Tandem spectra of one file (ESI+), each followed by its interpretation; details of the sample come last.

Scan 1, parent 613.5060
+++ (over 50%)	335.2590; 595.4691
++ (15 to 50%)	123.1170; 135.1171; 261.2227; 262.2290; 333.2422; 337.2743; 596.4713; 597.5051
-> Ion formula probably C36H69O7+. tR 401 s.
Assigned peaks: 337.2743 = C21H37O3+ | 335.2590 = C21H35O3+ | 333.2422 = C21H33O3+ | 261.2227 = C18H29O+ | 135.1171 = C10H15+ | 123.1170 = C9H15+

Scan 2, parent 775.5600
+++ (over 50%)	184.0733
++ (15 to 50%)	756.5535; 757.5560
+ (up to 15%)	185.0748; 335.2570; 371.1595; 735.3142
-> Ion formula probably C41H80N2O9P+. This scan alone may not settle the call. (p = 0.59). tR 513 s.
Assigned peaks: 757.5560 = C41H78N2O8P+ (loss of H2O) | 184.0733 = C5H15NO4P+

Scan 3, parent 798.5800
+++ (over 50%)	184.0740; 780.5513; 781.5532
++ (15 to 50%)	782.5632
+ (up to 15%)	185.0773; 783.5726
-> A weak lead: PC O-35:1, C43H86NO7P, [M+K]+. This ion alone may not settle the call. (p = 0.59). tR 510 s.
Assigned peaks: 781.5532 = C43H83KO7P+ (loss of NH3)

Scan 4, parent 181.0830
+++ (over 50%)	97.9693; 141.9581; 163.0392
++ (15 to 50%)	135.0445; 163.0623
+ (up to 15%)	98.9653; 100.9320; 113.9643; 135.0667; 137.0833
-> Ion formula probably C8H14NaO3+. This spectrum alone may not be enough to confirm it. tR 93 s.

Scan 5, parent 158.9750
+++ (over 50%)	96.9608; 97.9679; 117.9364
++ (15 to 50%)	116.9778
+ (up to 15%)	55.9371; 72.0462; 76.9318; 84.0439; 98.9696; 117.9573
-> Likely inorganic or metal-containing ion. (p = 0.65). tR 26 s.

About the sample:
Organism: Camellia sinensis
Material: green tea
Data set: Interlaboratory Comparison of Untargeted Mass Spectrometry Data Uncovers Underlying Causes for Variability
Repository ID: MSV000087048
